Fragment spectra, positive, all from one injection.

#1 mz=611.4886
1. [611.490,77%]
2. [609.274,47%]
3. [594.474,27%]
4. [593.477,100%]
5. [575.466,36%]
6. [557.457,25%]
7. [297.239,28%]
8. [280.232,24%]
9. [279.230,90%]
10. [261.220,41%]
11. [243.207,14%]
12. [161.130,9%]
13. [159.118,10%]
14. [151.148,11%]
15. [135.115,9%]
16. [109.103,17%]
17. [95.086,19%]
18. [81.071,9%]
Mass differences fit H2O to 593.477, 2 H2O to 575.466, 3 H2O to 557.457. Tentative composition C36H67O7+. Confidence 0.56. tR 605 s.

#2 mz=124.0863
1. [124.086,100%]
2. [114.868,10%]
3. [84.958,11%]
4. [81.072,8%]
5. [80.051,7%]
Tentative composition C6H10N3+. tR 605 s.

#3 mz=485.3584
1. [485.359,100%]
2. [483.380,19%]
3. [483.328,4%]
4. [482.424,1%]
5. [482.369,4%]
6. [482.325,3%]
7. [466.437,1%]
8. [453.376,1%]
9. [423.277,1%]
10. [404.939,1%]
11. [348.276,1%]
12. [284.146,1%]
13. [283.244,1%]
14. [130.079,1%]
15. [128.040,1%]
Tentative composition C29H50NaO4+. Another ion of the same compound would help confirm this. tR 606 s.

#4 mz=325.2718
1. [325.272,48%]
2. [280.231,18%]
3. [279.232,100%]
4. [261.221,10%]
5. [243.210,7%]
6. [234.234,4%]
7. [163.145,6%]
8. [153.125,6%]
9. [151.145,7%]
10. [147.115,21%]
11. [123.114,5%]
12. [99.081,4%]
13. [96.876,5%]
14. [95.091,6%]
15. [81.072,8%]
Mass differences fit C2H6O to 279.232. Tentative composition C20H37O3+. This scan alone may not settle the call. Confidence 0.90. tR 607 s.

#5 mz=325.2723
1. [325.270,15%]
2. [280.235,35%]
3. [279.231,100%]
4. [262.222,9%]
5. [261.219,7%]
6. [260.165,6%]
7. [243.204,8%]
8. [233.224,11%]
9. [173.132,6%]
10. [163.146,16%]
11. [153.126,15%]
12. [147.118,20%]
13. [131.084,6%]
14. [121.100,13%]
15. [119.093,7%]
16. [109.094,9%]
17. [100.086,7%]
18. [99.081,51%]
Mass differences fit C2H6O to 279.231. The ion is C20H37O3+. This scan alone may not settle the call. Confidence 0.93. tR 608 s.

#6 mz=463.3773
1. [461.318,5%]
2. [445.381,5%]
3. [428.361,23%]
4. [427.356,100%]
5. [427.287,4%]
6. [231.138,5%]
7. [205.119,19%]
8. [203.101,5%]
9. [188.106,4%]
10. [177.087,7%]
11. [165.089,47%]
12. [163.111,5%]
Mass differences fit 2 H2O to 427.356. Tentatively Cc1c(C)c2c(c(C)c1O)CCC(C)(CCCC(C)CCCC(C)(O)CCCC(C)(C)O)O2 or a related isomer (C29H50O4, [M+H]+). Class: Prenol lipids. Confidence 0.51. tR 608 s.
Possible structures for C29H50O4 [M+H]+ (probability): Cc1c(C)c2c(c(C)c1O)CCC(C)(CCCC(C)CCCC(C)(O)CCCC(C)(C)O)O2, p=0.37; CC1=C(C)C(=O)C(CCC(C)(O)CCCC(C)CCCC(C)CCCC(C)(C)O)=C(C)C1=O, p=0.10; Cc1c(C)c2c(c(C)c1O)CCC(C)(CCCC(C)CC(O)CC(C)CCCC(C)(C)O)O2, p=0.09; Cc1c(C)c2c(c(C)c1O)CC(O)C(C)(CCCC(C)CCCC(C)CCCC(C)CO)O2 (in silico), p=0.04; other, p=0.40

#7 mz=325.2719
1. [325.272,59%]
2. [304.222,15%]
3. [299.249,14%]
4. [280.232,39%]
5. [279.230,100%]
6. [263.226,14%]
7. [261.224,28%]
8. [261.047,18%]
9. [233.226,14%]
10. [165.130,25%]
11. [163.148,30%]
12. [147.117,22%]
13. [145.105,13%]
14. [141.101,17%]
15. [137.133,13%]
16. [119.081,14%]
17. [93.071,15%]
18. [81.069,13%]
Mass differences fit C2H6O to 279.230. Tentative composition C20H37O3+. Some main peaks are unassigned, so the spectrum may be mixed. tR 609 s.

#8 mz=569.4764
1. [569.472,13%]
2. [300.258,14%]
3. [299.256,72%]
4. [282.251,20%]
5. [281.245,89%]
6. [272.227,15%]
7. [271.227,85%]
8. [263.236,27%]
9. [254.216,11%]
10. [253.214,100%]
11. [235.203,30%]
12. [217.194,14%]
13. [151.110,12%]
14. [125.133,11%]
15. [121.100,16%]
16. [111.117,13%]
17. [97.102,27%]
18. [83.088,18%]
Tentative composition C34H65O6+. Confidence 0.69. tR 611 s.

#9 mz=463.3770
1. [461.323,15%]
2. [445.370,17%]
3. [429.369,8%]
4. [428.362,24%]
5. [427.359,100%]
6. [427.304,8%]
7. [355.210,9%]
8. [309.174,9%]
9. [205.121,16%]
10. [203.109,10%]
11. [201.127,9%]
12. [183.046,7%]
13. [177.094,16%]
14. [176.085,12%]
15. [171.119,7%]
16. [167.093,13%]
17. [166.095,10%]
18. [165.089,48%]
Tentative composition C29H51O4+. tR 612 s.

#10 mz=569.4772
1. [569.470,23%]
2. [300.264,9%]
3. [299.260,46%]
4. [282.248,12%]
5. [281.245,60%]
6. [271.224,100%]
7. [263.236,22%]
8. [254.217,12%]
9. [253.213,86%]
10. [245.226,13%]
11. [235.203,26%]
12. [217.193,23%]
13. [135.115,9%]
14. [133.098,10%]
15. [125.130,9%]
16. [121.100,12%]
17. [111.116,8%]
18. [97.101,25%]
Tentative composition C34H65O6+. Confidence 0.69. tR 612 s.

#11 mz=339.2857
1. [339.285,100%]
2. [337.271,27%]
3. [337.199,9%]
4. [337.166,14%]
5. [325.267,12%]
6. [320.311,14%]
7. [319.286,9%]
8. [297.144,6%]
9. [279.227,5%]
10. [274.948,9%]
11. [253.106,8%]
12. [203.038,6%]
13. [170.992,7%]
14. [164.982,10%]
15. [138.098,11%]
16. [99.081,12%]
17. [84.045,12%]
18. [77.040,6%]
Tentative composition C21H39O3+. This scan alone may not settle the call. tR 613 s.

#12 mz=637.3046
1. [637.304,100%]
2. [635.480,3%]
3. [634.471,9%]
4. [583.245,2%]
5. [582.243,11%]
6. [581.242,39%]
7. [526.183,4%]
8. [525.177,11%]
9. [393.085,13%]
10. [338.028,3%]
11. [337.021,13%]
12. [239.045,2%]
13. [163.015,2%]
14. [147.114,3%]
Mass differences fit C4H8 to 581.242. Tentative composition C33H51O8P2+. Confidence 0.58. tR 615 s.
Possible structures for C33H50O8P2 [M+H]+ (probability): CC(C)(C)c1ccc(OP2(=O)OCC3(CO2)COP(=O)(Oc2ccc(C(C)(C)C)cc2C(C)(C)C)OC3)c(C(C)(C)C)c1, p=0.47; other, p=0.53

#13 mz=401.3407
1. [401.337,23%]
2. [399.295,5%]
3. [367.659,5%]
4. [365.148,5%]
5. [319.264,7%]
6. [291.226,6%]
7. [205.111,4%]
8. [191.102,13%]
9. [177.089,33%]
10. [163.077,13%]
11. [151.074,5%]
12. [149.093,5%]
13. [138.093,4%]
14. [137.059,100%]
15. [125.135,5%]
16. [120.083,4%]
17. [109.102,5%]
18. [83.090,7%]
Ion C27H45O2+, likely [M+H]+ of C27H44O2; structure open. Confidence 0.80. tR 617 s.
Possible structures for C27H44O2 [M+H]+ (probability): CC(=CCCC(C)CCCC1(C)CCc2cc(O)cc(C)c2O1)CCCC(C)C, p=0.15; 2,8-dimethyl-2-(4,8,12-trimethyltridecyl)chromen-6-ol, Cc1cc(O)cc2c1OC(C)(CCCC(C)CCCC(C)CCCC(C)C)C=C2, p=0.15; CC(=CCCC1(C)CCc2cc(O)cc(C)c2O1)CCCC(C)CCCC(C)C, p=0.11; CC(C)=CCCC(C)CCCC(C)CCCC1(C)CCc2cc(O)cc(C)c2O1, p=0.05; other, p=0.54

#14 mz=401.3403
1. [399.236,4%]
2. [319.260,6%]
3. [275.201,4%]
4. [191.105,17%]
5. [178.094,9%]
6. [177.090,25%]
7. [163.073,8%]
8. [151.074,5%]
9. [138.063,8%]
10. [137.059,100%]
The ion is C27H45O2+. This scan alone may not settle the call. Confidence 0.94. tR 618 s.
Possible structures for C27H44O2 [M+H]+ (probability): CC(=CCCC(C)CCCC1(C)CCc2cc(O)cc(C)c2O1)CCCC(C)C, p=0.06; CC(C)=CCCC(C)CCCC(C)CCCC1(C)CCc2cc(O)cc(C)c2O1, p=0.06; CC(=CCCC1(C)CCc2cc(O)cc(C)c2O1)CCCC(C)CCCC(C)C, p=0.03; other, p=0.85

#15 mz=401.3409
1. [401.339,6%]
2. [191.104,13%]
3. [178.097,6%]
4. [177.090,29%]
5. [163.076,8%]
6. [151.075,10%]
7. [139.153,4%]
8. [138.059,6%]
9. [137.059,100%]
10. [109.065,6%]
The ion is C27H45O2+. This scan alone may not settle the call. Confidence 0.94. tR 619 s.
Possible structures for C27H44O2 [M+H]+ (probability): CC(=CCCC(C)CCCC1(C)CCc2cc(O)cc(C)c2O1)CCCC(C)C, p=0.06; CC(C)=CCCC(C)CCCC(C)CCCC1(C)CCc2cc(O)cc(C)c2O1, p=0.06; CC(=CCCC1(C)CCc2cc(O)cc(C)c2O1)CCCC(C)CCCC(C)C, p=0.03; other, p=0.85

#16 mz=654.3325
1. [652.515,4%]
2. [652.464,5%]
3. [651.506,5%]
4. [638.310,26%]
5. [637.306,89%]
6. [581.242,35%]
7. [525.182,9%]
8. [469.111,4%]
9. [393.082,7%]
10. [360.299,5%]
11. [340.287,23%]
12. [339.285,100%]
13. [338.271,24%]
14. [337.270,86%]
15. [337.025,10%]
Mass differences fit NH3 to 637.306. Tentative composition C33H54NO8P2+. Confidence 0.66. tR 619 s.
Possible structures for C33H50O8P2 [M+NH4]+ (probability): CC(C)(C)c1ccc(OP2(=O)OCC3(CO2)COP(=O)(Oc2ccc(C(C)(C)C)cc2C(C)(C)C)OC3)c(C(C)(C)C)c1, p=0.27; CC(C)(C)c1cccc(C(C)(C)C)c1OP1(=O)OCC2(CO1)COP(=O)(Oc1c(C(C)(C)C)cccc1C(C)(C)C)OC2 (in silico), p=0.03; other, p=0.70

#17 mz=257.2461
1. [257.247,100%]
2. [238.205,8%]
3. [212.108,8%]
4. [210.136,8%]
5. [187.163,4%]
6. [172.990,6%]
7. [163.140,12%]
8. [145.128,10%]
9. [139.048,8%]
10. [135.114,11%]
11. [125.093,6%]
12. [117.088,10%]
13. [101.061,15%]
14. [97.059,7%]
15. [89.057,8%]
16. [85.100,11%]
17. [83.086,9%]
Ion C16H33O2+, likely [M+H]+ of C16H32O2; structure open. tR 621 s.

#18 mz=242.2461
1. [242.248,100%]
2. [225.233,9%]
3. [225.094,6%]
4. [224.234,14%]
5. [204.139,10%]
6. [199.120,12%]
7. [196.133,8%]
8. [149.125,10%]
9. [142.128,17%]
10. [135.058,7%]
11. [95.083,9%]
Mass differences fit H2O to 224.234. Tentative composition C15H32NO+. tR 621 s.

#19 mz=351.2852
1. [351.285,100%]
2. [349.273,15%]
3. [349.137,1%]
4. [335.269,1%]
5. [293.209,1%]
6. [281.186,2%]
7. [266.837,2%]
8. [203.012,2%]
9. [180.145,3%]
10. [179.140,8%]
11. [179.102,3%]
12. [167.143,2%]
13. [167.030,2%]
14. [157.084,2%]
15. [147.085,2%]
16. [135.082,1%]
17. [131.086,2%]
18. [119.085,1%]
The ion is C20H40NaO3+. Another ion of the same compound would help confirm this. tR 622 s.

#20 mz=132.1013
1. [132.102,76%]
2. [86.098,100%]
Tentative composition C6H14NO2+. This scan alone may not settle the call. tR 623 s.

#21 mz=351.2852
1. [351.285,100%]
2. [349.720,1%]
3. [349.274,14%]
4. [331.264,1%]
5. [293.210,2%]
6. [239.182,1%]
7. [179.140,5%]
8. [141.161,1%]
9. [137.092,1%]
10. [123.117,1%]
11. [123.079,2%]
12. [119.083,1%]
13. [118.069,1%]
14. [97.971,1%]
The ion is C20H40NaO3+. Another ion of the same compound would help confirm this. tR 624 s.

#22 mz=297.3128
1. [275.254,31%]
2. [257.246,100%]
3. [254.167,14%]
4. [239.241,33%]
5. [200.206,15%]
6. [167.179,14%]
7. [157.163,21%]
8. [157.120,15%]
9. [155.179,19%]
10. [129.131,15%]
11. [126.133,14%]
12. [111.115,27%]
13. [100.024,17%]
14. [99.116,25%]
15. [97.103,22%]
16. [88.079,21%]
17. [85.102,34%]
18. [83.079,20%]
Tentative composition C20H41O+. This scan alone may not settle the call. Some main peaks are unassigned, so the spectrum may be mixed. tR 626 s.

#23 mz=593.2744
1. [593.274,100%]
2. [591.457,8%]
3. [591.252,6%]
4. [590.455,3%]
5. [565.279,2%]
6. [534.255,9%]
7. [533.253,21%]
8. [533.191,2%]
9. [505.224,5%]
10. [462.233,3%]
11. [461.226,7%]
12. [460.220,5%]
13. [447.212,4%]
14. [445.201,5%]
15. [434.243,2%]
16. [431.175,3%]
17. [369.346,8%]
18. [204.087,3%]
Mass differences fit C2H4O2 to 533.253. Tentative composition C35H37N4O5+. This scan alone may not settle the call. Confidence 0.79. tR 627 s.

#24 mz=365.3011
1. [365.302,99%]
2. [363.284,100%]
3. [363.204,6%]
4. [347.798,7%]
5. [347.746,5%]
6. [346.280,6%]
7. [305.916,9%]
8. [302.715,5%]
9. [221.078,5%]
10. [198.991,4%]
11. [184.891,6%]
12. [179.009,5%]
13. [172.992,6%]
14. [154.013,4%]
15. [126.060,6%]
The ion is C21H42NaO3+. Another ion of the same compound would help confirm this. tR 627 s.

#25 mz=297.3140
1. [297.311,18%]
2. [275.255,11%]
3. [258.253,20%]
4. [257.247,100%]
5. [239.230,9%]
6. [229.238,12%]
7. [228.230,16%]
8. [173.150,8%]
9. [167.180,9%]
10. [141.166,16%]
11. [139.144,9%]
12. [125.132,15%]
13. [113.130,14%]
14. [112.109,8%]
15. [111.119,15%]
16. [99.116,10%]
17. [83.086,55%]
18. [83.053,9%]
Tentative composition C20H41O+. Some main peaks are unassigned, so the spectrum may be mixed. tR 627 s.

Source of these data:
Organism: Mus musculus
MS platform: maXis
Preparation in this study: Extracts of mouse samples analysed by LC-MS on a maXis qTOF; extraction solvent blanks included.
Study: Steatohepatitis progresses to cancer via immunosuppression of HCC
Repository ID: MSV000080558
